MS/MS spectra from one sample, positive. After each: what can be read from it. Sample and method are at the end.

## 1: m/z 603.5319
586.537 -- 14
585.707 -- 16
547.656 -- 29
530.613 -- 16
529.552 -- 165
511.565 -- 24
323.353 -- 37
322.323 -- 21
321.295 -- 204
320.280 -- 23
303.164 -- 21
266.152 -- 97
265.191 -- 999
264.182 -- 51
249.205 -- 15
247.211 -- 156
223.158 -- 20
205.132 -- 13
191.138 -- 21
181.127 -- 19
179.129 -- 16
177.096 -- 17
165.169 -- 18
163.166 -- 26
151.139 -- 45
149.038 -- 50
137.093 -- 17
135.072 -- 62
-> The ion is C39H71O4+. A better scan would help confirm this. It comes off at 67.0 min.

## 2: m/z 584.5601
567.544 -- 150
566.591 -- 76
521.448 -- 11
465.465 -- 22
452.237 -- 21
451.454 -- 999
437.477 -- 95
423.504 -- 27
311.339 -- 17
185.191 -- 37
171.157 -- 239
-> Ion formula probably C36H74NO4+. A better scan would help confirm this. It comes off at 67.0 min.

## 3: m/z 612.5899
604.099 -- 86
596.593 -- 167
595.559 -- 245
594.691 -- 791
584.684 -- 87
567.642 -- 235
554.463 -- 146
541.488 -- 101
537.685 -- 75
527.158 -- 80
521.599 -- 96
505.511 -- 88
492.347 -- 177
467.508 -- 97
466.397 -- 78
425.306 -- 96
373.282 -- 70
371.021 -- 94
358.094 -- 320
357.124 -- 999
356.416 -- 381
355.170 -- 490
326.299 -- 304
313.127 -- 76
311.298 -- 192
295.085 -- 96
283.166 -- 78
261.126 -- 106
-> The ion is C38H78NO4+. Some main peaks are unassigned, so the spectrum may be mixed. It comes off at 67.0 min.

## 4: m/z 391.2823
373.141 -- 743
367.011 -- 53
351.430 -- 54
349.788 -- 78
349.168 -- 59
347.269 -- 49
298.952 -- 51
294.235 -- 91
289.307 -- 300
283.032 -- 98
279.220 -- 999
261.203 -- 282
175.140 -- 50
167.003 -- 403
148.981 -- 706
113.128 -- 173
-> Ion formula probably C24H39O4+. A better scan would help confirm this. Some main peaks are unassigned, so the spectrum may be mixed. It comes off at 67.2 min.

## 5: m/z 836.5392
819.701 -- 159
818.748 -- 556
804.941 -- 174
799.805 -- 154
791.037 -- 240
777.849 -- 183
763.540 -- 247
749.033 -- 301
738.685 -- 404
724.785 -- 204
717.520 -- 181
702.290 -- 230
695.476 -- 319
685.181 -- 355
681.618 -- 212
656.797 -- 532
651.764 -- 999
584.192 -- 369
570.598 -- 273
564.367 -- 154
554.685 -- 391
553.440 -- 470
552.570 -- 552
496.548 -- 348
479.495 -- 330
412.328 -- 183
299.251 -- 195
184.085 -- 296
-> The ion is C46H79NO10P+. A better scan would help confirm this. It comes off at 67.3 min.

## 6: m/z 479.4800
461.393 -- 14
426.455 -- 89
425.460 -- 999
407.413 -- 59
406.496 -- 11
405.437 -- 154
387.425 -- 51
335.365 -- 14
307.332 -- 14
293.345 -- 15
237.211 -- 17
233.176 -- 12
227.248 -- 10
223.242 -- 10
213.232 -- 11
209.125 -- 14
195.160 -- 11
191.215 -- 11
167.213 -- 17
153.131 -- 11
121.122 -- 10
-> Ion formula probably C32H63O2+. A better scan would help confirm this. Some main peaks are unassigned, so the spectrum may be mixed. It comes off at 67.3 min.

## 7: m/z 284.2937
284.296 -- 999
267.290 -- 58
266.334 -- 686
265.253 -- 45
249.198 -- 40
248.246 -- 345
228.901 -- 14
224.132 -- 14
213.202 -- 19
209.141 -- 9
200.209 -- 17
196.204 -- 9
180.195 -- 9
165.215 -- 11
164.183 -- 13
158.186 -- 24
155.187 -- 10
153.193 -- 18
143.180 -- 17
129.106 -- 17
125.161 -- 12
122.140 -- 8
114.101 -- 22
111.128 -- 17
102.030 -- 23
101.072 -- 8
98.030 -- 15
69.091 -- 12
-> Ion formula probably C18H38NO+. It comes off at 67.3 min.

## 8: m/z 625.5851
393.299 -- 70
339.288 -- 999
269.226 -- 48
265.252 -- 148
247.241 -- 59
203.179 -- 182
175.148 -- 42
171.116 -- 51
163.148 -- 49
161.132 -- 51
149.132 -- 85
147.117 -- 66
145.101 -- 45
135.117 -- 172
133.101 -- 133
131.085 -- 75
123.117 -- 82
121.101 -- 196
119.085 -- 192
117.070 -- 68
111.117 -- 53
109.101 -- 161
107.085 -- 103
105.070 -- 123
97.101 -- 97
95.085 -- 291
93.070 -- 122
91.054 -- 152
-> Ion formula probably C38H77N2O4+. A better scan would help confirm this. It comes off at 67.3 min.
Peak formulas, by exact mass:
91.054: C7H7+
93.070: C7H9+
95.085: C7H11+
97.101: C7H13+
105.070: C8H9+
107.085: C8H11+
109.101: C8H13+
111.117: C8H15+
117.070: C9H9+
119.085: C9H11+
121.101: C9H13+
123.117: C9H15+
131.085: C10H11+
133.101: C10H13+
135.117: C10H15+
145.101: C11H13+
147.117: C11H15+
149.132: C11H17+
161.132: C12H17+
163.148: C12H19+
171.116: C13H15+
175.148: C13H19+
203.179: C15H23+
247.241: C18H31+
265.252: C18H33O+
269.226: C20H29+
339.288: C21H39O3+

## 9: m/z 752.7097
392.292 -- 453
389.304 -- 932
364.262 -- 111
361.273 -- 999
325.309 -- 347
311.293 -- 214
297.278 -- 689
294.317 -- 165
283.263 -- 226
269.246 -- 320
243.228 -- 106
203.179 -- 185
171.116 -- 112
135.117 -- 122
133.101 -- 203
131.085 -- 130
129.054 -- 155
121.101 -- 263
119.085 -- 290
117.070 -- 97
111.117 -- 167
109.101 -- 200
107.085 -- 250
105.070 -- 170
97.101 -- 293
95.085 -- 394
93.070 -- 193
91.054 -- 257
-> Ion formula probably C47H94NO5+. It comes off at 67.3 min.
Peak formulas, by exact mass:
91.054: C7H7+
93.070: C7H9+
95.085: C7H11+
97.101: C7H13+
105.070: C8H9+
107.085: C8H11+
109.101: C8H13+
111.117: C8H15+
117.070: C9H9+
119.085: C9H11+
121.101: C9H13+
129.054: C6H9O3+
131.085: C10H11+
133.101: C10H13+
135.117: C10H15+
171.116: C13H15+
203.179: C15H23+
269.246: C17H33O2+
283.263: C18H35O2+
297.278: C19H37O2+
311.293: C20H39O2+
325.309: C21H41O2+
361.273: C23H37O3+
389.304: C25H41O3+

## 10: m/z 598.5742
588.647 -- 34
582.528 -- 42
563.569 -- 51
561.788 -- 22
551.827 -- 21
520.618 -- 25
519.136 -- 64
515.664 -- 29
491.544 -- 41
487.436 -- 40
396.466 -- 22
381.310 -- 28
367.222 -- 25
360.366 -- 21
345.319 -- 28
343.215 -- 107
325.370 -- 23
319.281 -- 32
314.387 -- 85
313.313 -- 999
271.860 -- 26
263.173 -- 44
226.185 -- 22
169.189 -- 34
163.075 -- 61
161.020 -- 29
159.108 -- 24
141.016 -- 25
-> Likely formula C37H72O4 ([M+NH4]+, ion C37H76NO4+). It comes off at 67.3 min.

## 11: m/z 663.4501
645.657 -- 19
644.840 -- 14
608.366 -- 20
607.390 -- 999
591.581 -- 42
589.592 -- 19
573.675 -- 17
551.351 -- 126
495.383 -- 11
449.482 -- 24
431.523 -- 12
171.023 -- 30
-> [M+H]+ of C42H63O4P, probably Tris(2,4-di-tert-butylphenyl)phosphate, CC(C)(C)c1ccc(OP(=O)(Oc2ccc(C(C)(C)C)cc2C(C)(C)C)Oc2ccc(C(C)(C)C)cc2C(C)(C)C)c(C(C)(C)C)c1. A better scan would help confirm this. It comes off at 67.5 min.
Peak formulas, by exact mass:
607.390: C38H56O4P+ loss of C4H8
Structure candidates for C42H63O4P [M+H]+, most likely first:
Tris(2,4-di-tert-butylphenyl)phosphate, CC(C)(C)c1ccc(OP(=O)(Oc2ccc(C(C)(C)C)cc2C(C)(C)C)Oc2ccc(C(C)(C)C)cc2C(C)(C)C)c(C(C)(C)C)c1 0.74
tris(3,5-ditert-butylphenyl) phosphate, CC(C)(C)c1cc(OP(=O)(Oc2cc(C(C)(C)C)cc(C(C)(C)C)c2)Oc2cc(C(C)(C)C)cc(C(C)(C)C)c2)cc(C(C)(C)C)c1 0.04
other 0.22

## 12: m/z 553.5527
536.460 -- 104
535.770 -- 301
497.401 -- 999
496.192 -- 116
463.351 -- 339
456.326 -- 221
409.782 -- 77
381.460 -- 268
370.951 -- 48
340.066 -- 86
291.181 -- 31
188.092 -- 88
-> Ion formula probably C36H73O3+. A better scan would help confirm this. Some main peaks are unassigned, so the spectrum may be mixed. It comes off at 67.5 min.

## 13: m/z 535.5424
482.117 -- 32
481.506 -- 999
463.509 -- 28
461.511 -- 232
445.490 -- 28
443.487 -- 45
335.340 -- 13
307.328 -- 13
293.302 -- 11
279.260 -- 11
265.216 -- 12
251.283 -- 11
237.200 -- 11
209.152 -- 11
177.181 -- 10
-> Ion formula probably C36H71O2+. This ion alone may not settle the call. It comes off at 67.5 min.

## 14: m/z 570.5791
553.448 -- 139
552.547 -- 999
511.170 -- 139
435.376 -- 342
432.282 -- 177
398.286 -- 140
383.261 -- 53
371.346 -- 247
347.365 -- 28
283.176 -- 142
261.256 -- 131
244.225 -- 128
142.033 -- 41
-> Ion formula probably C36H76NO3+. It comes off at 67.5 min.

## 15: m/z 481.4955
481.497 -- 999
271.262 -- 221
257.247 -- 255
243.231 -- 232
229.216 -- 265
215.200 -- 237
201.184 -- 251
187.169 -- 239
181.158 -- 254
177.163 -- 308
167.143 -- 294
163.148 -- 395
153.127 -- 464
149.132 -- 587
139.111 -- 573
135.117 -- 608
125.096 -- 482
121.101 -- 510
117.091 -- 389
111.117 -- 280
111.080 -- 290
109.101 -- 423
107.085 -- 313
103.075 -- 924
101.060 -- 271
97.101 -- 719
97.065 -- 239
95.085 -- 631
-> Tentatively Methyl hentriacontanoate, CCCCCCCCCCCCCCCCCCCCCCCCCCCCCCC(=O)OC or a related isomer (C32H64O2, [M+H]+). Likely class: Fatty Acyls. It comes off at 67.5 min.
Peak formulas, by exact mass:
95.085: C7H11+
97.065: C6H9O+
97.101: C7H13+
101.060: C5H9O2+
103.075: C5H11O2+
107.085: C8H11+
109.101: C8H13+
111.080: C7H11O+
111.117: C8H15+
117.091: C6H13O2+
121.101: C9H13+
125.096: C8H13O+
135.117: C10H15+
139.111: C9H15O+
149.132: C11H17+
153.127: C10H17O+
163.148: C12H19+
167.143: C11H19O+
177.163: C13H21+
181.158: C12H21O+
187.169: C11H23O2+
201.184: C12H25O2+
215.200: C13H27O2+
229.216: C14H29O2+
243.231: C15H31O2+
257.247: C16H33O2+
271.262: C17H35O2+
481.497: precursor
Structure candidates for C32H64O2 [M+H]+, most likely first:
Methyl hentriacontanoate, CCCCCCCCCCCCCCCCCCCCCCCCCCCCCCC(=O)OC 0.21
ethyl triacontanoate, CCCCCCCCCCCCCCCCCCCCCCCCCCCCCC(=O)OCC 0.05
hexyl hexacosanoate, CCCCCCCCCCCCCCCCCCCCCCCCCC(=O)OCCCCCC 0.04
other 0.70

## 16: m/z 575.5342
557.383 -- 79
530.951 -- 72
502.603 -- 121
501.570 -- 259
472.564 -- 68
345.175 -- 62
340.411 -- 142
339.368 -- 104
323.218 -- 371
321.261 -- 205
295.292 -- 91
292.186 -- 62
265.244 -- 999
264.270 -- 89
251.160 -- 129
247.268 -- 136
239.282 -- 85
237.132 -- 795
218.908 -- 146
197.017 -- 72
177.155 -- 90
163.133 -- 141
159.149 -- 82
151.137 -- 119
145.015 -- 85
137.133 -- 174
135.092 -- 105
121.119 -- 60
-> Ion formula probably C36H72NaO3+. This ion alone may not settle the call. It comes off at 67.6 min.

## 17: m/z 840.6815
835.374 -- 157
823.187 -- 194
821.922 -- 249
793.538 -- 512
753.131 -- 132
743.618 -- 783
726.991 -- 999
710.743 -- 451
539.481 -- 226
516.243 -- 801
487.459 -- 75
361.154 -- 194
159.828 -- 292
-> Ion formula probably C49H95NO7P+. A better scan would help confirm this. It comes off at 67.6 min.

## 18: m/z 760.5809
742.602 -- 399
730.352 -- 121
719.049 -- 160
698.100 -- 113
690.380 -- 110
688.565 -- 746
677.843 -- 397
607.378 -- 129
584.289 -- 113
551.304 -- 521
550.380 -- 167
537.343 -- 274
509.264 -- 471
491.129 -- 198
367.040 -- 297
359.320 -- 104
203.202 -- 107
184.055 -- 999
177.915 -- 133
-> Ion formula probably C42H83NO8P+. It comes off at 67.6 min.

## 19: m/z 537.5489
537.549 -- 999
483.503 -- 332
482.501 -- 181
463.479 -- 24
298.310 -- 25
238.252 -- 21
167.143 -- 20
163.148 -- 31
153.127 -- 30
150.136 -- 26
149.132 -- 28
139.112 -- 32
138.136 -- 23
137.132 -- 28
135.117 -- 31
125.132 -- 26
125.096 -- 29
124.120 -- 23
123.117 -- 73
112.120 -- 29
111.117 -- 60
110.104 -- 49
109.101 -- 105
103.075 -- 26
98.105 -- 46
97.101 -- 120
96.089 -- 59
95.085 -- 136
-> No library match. No formula scored well. Fragments with one fitting formula: 167.143 C11H19O+, 163.148 C12H19+, 153.127 C10H17O+, 149.132 C11H17+, 139.112 C9H15O+, 137.132 C10H17+, 135.117 C10H15+, 125.132 C9H17+, 125.096 C8H13O+, 123.117 C9H15+, 111.117 C8H15+, 109.101 C8H13+, 103.075 C5H11O2+, 97.101 C7H13+, 95.085 C7H11+. It comes off at 67.6 min.

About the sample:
Source: Mus musculus
MS platform: LTQ Orbitrap Velos
Preparation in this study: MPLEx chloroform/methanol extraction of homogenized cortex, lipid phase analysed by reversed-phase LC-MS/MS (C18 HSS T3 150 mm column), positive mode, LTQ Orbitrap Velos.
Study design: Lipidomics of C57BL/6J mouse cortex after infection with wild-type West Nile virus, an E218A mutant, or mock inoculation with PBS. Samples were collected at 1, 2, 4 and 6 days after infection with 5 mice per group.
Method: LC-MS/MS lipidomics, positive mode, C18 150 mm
Material: brain cortex
Treatment: West Nile virus E218A mutant
Extract: MPLEx chloroform/methanol, lipid phase
Time: 6 days
Strain: C57BL/6J
Study: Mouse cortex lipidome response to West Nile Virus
